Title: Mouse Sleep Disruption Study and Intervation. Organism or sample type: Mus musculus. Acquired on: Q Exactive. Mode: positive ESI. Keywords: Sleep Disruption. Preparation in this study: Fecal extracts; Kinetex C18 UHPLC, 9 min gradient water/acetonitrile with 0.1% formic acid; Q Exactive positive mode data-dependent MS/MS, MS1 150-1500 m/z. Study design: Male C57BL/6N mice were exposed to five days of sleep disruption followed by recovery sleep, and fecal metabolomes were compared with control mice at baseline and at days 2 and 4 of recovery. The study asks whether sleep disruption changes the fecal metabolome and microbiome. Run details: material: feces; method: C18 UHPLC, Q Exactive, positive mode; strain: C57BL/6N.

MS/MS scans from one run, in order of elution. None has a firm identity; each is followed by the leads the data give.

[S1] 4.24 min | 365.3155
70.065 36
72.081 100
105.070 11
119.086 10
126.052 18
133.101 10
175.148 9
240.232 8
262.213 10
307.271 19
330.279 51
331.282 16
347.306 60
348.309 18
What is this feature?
Tentatively the lipid FA 18:3;O amide of putrescine (C22H40N2O2, [M+H]+).
Assigned peaks: 70.065 = C4H8N+; 72.081 = C4H10N+; 105.070 = C8H9+; 119.086 = C9H11+; 133.101 = C10H13+; 175.148 = C13H19+; 240.232 = C15H30NO+; 330.279 = C22H36NO+; 347.306 = C22H39N2O+

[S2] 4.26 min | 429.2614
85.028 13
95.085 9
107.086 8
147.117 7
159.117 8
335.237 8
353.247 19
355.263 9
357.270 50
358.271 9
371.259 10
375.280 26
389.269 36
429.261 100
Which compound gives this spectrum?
Ion formula C24H38NaO5+; adduct and structure open.
Assigned peaks: 85.028 = C4H5O2+; 95.085 = C7H11+; 107.086 = C8H11+; 147.117 = C11H15+; 159.117 = C12H15+; 335.237 = C24H31O+; 353.247 = C24H33O2+; 371.259 = C24H35O3+; 429.261 = C24H38NaO5+ precursor

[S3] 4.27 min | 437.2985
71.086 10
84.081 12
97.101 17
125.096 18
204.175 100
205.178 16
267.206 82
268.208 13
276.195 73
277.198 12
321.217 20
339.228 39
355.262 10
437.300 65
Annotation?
Ion formula probably C24H41N2O5+.
Assigned peaks: 71.086 = C5H11+; 84.081 = C5H10N+; 97.101 = C7H13+; 125.096 = C8H13O+; 204.175 = C14H22N+; 267.206 = C15H27N2O2+; 276.195 = C17H26NO2+; 321.217 = C18H29N2O3+; 339.228 = C18H31N2O4+; 437.300 = C24H41N2O5+ precursor

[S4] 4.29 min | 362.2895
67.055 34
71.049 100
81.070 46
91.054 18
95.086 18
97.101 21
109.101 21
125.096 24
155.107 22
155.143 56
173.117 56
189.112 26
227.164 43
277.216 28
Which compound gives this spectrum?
Tentatively the lipid FA 19:1;O3 (C19H36O5, [M+NH4]+).
Assigned peaks: 67.055 = C5H7+; 71.049 = C4H7O+; 81.070 = C6H9+; 91.054 = C7H7+; 95.086 = C7H11+; 97.101 = C7H13+; 109.101 = C8H13+; 125.096 = C8H13O+; 155.107 = C9H15O2+; 155.143 = C10H19O+; 173.117 = C9H17O3+; 189.112 = C9H17O4+; 277.216 = C18H29O2+

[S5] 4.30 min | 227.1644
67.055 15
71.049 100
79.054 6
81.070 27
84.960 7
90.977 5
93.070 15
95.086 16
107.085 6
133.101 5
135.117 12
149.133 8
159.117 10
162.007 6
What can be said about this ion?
Tentatively the lipid FA 12:2;O methyl ester (C13H22O3, [M+H]+).
Assigned peaks: 67.055 = C5H7+; 71.049 = C4H7O+; 79.054 = C6H7+; 81.070 = C6H9+; 93.070 = C7H9+; 95.086 = C7H11+; 107.085 = C8H11+; 133.101 = C10H13+; 135.117 = C10H15+; 149.133 = C11H17+; 159.117 = C12H15+

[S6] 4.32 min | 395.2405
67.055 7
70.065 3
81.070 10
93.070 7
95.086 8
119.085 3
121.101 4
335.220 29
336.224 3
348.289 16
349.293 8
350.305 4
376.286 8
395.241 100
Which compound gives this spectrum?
Neutral losses: C2H4O2 to 335.220. Low-mass fragments fit 121.101 C9H13+, 119.085 C9H11+, 95.086 C7H11+, 93.070 C7H9+, 81.070 C6H9+, 70.065 C4H8N+, 67.055 C5H7+. No confident formula. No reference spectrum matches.

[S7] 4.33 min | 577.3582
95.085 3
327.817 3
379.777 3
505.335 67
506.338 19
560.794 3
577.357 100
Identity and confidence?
Ion formula probably C27H54NaO11+. A better scan would help confirm this.
Possible structures for C27H54O11 [M+Na]+ (probability): CCCCCCCCOCCOCCOCCOCCOCCOCCOCCOCCOCCC(=O)O (0.32); something else (0.68)
Assigned peaks: 95.085 = C7H11+; 577.357 = C27H54NaO11+ precursor

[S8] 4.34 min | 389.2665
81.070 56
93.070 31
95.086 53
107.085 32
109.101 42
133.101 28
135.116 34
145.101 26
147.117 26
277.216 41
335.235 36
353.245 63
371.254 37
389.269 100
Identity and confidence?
Ion formula probably C24H37O4+.
Assigned peaks: 81.070 = C6H9+; 93.070 = C7H9+; 95.086 = C7H11+; 107.085 = C8H11+; 109.101 = C8H13+; 133.101 = C10H13+; 135.116 = C10H15+; 145.101 = C11H13+; 147.117 = C11H15+; 277.216 = C18H29O2+; 335.235 = C24H31O+; 389.269 = C24H37O4+ precursor

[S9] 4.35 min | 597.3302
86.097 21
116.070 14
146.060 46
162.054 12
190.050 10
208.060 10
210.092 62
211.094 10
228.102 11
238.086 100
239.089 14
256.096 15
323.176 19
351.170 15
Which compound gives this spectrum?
Low-mass fragments fit 116.070 C5H10NO2+, 86.097 C5H12N+. No confident formula. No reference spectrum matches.

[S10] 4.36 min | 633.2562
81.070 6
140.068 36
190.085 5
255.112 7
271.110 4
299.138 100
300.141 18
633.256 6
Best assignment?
Ion formula probably C33H37N4O9+.
Assigned peaks: 81.070 = C6H9+; 190.085 = C11H12NO2+; 255.112 = C15H15N2O2+; 299.138 = C17H19N2O3+; 633.256 = C33H37N4O9+ precursor

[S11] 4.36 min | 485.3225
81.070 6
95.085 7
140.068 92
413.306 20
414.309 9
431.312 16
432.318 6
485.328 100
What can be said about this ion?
Ion formula probably C30H45O5+. A better scan would help confirm this.

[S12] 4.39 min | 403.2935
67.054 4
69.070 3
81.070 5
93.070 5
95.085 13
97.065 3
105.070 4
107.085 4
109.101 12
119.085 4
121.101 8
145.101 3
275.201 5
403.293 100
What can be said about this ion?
Ion formula probably C22H40N2NaO3+. This ion alone may not settle the call.
Assigned peaks: 67.054 = C5H7+; 69.070 = C5H9+; 81.070 = C6H9+; 93.070 = C7H9+; 95.085 = C7H11+; 97.065 = C6H9O+; 105.070 = C8H9+; 107.085 = C8H11+; 109.101 = C8H13+; 119.085 = C9H11+; 121.101 = C9H13+; 145.101 = C11H13+; 275.201 = C18H27O2+; 403.293 = C22H40N2NaO3+ precursor

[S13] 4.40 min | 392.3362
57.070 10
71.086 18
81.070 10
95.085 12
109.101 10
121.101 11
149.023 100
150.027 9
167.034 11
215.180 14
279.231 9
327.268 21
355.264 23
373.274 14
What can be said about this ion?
Low-mass fragments fit 121.101 C9H13+, 109.101 C8H13+, 95.085 C7H11+, 81.070 C6H9+, 71.086 C5H11+, 57.070 C4H9+. No confident formula. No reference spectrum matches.

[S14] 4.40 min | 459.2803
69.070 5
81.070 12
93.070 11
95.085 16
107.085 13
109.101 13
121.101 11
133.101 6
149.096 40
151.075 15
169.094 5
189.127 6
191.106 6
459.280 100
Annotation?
Low-mass fragments fit 133.101 C10H13+, 121.101 C9H13+, 109.101 C8H13+, 107.085 C8H11+, 95.085 C7H11+, 93.070 C7H9+, 81.070 C6H9+, 69.070 C5H9+. Tentative formulas, best first: C20H43O11+ 0.45. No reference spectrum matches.

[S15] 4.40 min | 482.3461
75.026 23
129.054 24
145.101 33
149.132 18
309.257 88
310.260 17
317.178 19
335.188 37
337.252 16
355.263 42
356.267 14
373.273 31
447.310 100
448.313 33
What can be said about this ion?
Ion formula probably C27H48NO6+. A better scan would help confirm this.
Assigned peaks: 129.054 = C6H9O3+; 145.101 = C11H13+; 149.132 = C11H17+; 337.252 = C24H33O+; 355.263 = C24H35O2+; 373.273 = C24H37O3+; 447.310 = C27H43O5+

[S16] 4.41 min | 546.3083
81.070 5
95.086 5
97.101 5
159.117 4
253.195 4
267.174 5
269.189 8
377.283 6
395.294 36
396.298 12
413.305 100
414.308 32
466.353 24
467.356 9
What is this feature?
Ion formula C27H48NO8S+; adduct and structure open. A better scan would help confirm this.

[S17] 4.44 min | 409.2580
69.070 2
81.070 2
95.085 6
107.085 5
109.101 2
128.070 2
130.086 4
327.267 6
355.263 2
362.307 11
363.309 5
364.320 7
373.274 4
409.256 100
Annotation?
Low-mass fragments fit 109.101 C8H13+, 107.085 C8H11+, 95.085 C7H11+, 81.070 C6H9+, 69.070 C5H9+. No confident formula. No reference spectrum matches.

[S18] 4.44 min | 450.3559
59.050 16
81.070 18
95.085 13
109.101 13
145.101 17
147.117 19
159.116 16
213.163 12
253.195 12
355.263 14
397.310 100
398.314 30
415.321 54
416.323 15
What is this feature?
Likely formula C27H44O4 ([M+NH4]+, ion C27H48NO4+).
Possible structures for C27H44O4 [M+NH4]+ (probability): 3beta,7alpha-Dihydroxy-5-cholestenoate, CC(CCCC(C)C1CCC2C3C(O)C=C4CC(O)CCC4(C)C3CCC12C)C(=O)O (0.17); CC(CCCC(C)C1CCC2C3=CCC4CC(O)CCC4(C)C3CC(O)C21C)C(=O)O (in silico) (0.03); something else (0.80)
Assigned peaks: 59.050 = C3H7O+; 81.070 = C6H9+; 95.085 = C7H11+; 109.101 = C8H13+; 145.101 = C11H13+; 147.117 = C11H15+; 159.116 = C12H15+; 213.163 = C16H21+; 355.263 = C24H35O2+; 397.310 = C27H41O2+; 415.321 = C27H43O3+

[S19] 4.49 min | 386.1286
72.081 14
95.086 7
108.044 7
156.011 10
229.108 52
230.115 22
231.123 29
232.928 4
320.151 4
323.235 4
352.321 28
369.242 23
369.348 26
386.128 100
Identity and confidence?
Ion formula probably C18H20N5O3S+.
Assigned peaks: 72.081 = C4H10N+; 95.086 = C7H11+; 108.044 = C6H6NO+; 156.011 = C6H6NO2S+; 229.108 = C12H13N4O+; 230.115 = C12H14N4O+•; 231.123 = C12H15N4O+; 320.151 = C18H18N5O+; 386.128 = C18H20N5O3S+ precursor

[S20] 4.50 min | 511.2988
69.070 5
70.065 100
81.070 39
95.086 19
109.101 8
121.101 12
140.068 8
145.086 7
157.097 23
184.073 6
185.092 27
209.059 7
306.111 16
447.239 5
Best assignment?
Low-mass fragments fit 121.101 C9H13+, 109.101 C8H13+, 95.086 C7H11+, 81.070 C6H9+, 70.065 C4H8N+, 69.070 C5H9+. No confident formula. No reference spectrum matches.

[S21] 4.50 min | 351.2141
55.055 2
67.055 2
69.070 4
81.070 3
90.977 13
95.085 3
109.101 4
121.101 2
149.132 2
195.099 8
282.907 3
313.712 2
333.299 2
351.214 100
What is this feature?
Ion formula probably C18H32NaO5+. The call may need more than this one scan.
Assigned peaks: 55.055 = C4H7+; 67.055 = C5H7+; 69.070 = C5H9+; 81.070 = C6H9+; 95.085 = C7H11+; 109.101 = C8H13+; 121.101 = C9H13+; 149.132 = C11H17+; 195.099 = C9H16NaO3+; 351.214 = C18H32NaO5+ precursor

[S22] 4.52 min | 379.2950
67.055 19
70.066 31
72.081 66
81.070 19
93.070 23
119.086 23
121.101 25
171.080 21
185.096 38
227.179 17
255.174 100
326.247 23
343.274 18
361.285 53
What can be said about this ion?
Likely formula C22H38N2O3 ([M+H]+, ion C22H39N2O3+).
Assigned peaks: 67.055 = C5H7+; 70.066 = C4H8N+; 72.081 = C4H10N+; 81.070 = C6H9+; 93.070 = C7H9+; 119.086 = C9H11+; 121.101 = C9H13+; 171.080 = C12H11O+; 185.096 = C13H13O+; 326.247 = C22H32NO+; 343.274 = C22H35N2O+; 361.285 = C22H37N2O2+

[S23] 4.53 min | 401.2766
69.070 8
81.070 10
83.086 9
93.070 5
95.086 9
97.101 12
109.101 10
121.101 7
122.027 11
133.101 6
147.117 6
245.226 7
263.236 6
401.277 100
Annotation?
Likely formula C22H38N2O3 ([M+Na]+, ion C22H38N2NaO3+). This ion alone may not settle the call.
Assigned peaks: 69.070 = C5H9+; 81.070 = C6H9+; 83.086 = C6H11+; 93.070 = C7H9+; 95.086 = C7H11+; 97.101 = C7H13+; 109.101 = C8H13+; 121.101 = C9H13+; 133.101 = C10H13+; 147.117 = C11H15+; 245.226 = C18H29+; 263.236 = C18H31O+; 401.277 = C22H38N2NaO3+ precursor

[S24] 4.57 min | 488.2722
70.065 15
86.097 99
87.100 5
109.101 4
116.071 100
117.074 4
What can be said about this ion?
Ion formula probably C26H38N3O6+. A better scan would help confirm this.
Assigned peaks: 70.065 = C4H8N+; 86.097 = C5H12N+; 109.101 = C8H13+; 116.071 = C5H10NO2+

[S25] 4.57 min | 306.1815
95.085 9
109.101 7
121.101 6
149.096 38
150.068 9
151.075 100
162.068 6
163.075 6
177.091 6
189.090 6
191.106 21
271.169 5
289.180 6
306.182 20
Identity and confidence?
Tentative formulas, best first: C16H24N3O3+ 0.70. Top candidate: [M+H]+ of C16H23N3O3. If C16H24N3O3+: main product ions: 191.106 C12H15O2+, 189.090 C12H13O2+, 177.091 C11H13O2+, 163.075 C10H11O2+, 151.075 C9H11O2+, 149.096 C10H13O+, 121.101 C9H13+, 109.101 C8H13+, 95.085 C7H11+. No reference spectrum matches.

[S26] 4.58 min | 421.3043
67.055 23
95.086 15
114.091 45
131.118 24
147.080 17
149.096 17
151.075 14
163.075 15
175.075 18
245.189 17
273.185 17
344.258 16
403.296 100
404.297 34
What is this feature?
Likely formula C24H40N2O4 ([M+H]+, ion C24H41N2O4+).
Assigned peaks: 67.055 = C5H7+; 95.086 = C7H11+; 114.091 = C6H12NO+; 131.118 = C6H15N2O+; 147.080 = C10H11O+; 149.096 = C10H13O+; 151.075 = C9H11O2+; 163.075 = C10H11O2+; 175.075 = C11H11O2+; 245.189 = C17H25O+; 273.185 = C18H25O2+; 344.258 = C22H34NO2+; 403.296 = C24H39N2O3+

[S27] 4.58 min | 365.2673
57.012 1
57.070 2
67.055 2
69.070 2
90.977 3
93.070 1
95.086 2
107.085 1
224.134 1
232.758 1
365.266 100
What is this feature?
Ion formula probably C22H37O4+. A better scan would help confirm this.
Assigned peaks: 57.070 = C4H9+; 67.055 = C5H7+; 69.070 = C5H9+; 93.070 = C7H9+; 95.086 = C7H11+; 107.085 = C8H11+; 365.266 = C22H37O4+ precursor

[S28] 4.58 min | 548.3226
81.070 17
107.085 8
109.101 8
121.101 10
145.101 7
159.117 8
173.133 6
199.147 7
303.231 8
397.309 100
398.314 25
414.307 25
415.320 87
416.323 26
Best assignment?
Likely formula C27H46O8S ([M+NH4]+, ion C27H50NO8S+).

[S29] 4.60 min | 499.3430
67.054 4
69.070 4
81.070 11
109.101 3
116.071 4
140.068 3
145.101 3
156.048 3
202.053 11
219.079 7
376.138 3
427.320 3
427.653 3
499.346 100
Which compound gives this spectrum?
Low-mass fragments fit 145.101 C11H13+, 116.071 C5H10NO2+, 109.101 C8H13+, 81.070 C6H9+, 69.070 C5H9+, 67.054 C5H7+. No confident formula. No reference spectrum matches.
